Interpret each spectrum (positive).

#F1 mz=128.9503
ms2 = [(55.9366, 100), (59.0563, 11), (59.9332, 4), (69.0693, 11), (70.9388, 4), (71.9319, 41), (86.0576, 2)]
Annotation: Reads as inorganic or metal-containing ion. (p = 0.80). Retention time: 29.6 min.

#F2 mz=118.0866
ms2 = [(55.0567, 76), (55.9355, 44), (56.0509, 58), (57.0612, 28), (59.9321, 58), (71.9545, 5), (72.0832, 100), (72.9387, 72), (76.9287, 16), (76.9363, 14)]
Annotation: Composition C5H12NO2+; not identified further. Much of the strong signal is not assigned to this ion. Retention time: 29.7 min.

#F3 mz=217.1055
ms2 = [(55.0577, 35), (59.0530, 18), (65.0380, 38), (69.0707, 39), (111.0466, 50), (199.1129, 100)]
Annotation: Fragments with one fitting formula: 65.0380 C5H5+. Retention time: 29.7 min.

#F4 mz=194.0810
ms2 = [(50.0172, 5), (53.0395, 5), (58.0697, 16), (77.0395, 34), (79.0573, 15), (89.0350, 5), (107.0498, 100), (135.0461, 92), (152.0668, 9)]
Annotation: Tentative composition C10H12NO3+. The call may need more than this one scan. (p = 0.80). Retention time: 29.8 min.

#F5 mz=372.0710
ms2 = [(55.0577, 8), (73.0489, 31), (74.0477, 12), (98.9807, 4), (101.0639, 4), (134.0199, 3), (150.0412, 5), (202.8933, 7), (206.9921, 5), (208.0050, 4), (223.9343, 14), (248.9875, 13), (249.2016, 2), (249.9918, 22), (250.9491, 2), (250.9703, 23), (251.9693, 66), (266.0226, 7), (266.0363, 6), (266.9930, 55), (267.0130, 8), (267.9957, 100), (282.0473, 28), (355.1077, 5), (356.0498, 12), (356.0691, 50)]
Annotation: Formula candidates: C15H14F3N3O3P+ (69% of fragment height). Retention time: 29.8 min.

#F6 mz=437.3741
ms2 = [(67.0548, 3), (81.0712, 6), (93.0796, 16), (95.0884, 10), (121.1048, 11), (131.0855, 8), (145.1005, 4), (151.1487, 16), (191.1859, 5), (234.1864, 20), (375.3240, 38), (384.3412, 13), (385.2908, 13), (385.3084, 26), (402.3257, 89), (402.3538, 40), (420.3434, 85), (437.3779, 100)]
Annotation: Fragments with one fitting formula: 151.1487 C11H19+, 131.0855 C10H11+. Retention time: 29.8 min.

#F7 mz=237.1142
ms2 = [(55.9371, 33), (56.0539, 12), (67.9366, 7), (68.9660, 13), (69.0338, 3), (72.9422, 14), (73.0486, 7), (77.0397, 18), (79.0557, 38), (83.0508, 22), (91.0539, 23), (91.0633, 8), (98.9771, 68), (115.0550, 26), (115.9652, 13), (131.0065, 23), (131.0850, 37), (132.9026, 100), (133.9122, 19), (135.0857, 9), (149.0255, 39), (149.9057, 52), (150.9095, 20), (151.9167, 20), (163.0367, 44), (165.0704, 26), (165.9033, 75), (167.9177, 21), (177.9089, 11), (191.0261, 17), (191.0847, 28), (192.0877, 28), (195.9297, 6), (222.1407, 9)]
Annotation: Fragments with one fitting formula: 131.0850 C10H11+, 115.0550 C9H7+, 91.0539 C7H7+. Often a marker: 91.0539 (benzyl or tropylium); isomers are possible. Retention time: 29.9 min.

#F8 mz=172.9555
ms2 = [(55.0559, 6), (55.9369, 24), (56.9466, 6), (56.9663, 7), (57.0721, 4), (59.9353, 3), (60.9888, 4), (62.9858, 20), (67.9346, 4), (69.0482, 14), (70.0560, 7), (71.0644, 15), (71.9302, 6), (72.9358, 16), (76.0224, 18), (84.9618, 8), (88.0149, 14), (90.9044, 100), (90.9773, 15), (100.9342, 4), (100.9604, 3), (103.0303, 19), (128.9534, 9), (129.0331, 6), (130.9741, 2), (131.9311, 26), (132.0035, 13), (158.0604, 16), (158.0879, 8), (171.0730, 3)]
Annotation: Reads as inorganic or metal-containing ion. (p = 0.80). Retention time: 29.9 min.

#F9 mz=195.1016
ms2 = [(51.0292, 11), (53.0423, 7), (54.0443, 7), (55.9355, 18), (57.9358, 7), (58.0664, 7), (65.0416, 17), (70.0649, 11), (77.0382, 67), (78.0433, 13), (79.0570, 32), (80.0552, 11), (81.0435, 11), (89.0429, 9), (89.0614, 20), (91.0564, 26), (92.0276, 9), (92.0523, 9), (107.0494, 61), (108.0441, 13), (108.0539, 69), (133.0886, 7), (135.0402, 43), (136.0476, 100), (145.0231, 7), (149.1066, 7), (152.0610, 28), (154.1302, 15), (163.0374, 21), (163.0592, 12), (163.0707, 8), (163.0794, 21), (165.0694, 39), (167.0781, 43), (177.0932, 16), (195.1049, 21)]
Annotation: Fragments with one fitting formula: 107.0494 C7H7O+, 77.0382 C6H5+, 70.0649 C4H8N+. Retention time: 30.4 min.

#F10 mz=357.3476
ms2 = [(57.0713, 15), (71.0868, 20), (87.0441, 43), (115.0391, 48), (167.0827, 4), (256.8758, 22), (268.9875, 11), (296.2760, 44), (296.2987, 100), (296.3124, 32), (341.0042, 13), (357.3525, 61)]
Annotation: Fragments with one fitting formula: 115.0391 C5H7O3+, 87.0441 C4H7O2+. Retention time: 30.4 min.

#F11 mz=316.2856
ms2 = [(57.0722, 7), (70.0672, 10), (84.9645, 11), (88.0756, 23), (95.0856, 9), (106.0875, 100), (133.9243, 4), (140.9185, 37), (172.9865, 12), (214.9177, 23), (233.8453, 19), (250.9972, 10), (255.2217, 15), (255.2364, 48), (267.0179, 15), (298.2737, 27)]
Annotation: C18H38NO3+; most likely C18H37NO3 as [M+H]+. No structure assigned. Retention time: 30.5 min.

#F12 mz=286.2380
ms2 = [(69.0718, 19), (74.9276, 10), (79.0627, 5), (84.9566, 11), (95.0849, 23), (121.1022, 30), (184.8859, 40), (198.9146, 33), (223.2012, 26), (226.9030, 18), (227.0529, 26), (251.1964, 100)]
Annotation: Fragments with one fitting formula: 95.0849 C7H11+. Retention time: 30.7 min.

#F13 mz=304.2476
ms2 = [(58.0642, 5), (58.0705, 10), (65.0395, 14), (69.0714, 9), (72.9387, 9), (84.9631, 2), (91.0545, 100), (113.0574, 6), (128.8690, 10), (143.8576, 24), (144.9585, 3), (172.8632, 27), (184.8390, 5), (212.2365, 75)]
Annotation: Fragments with one fitting formula: 91.0545 C7H7+, 65.0395 C5H5+. Often a marker: 91.0545 (benzyl or tropylium); isomers are possible. Formula candidates: C16H34NO4+ (40% of fragment height). Retention time: 30.7 min.

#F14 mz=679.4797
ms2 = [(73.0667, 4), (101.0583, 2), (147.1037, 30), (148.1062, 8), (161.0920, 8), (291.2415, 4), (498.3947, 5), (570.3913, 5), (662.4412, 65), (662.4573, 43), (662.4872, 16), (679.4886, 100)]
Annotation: Neutral losses: NH3 to 662.4573. Fragments with one fitting formula: 161.0920 C6H13N2O3+. Retention time: 30.8 min.

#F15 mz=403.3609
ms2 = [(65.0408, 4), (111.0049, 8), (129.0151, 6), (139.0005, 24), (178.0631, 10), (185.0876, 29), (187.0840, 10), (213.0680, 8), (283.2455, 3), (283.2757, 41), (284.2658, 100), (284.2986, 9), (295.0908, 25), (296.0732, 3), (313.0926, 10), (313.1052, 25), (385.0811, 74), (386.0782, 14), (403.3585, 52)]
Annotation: Composition C23H48NO4+; not identified further. What was isolated is the M+1 isotope of that ion. Retention time: 31.1 min.

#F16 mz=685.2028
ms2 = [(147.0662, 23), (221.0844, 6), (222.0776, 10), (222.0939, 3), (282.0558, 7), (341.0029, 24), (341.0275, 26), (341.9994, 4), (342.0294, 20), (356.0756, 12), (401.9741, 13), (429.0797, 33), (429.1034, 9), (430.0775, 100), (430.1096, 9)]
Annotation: Formula candidates: C24H37N4O19+ (97% of fragment height). Retention time: 31.2 min.

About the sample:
Source given for the study: vinegar
Acquired on: Agilent 5977B,  TripleTOF5600
Material: commercial vinegar
Study: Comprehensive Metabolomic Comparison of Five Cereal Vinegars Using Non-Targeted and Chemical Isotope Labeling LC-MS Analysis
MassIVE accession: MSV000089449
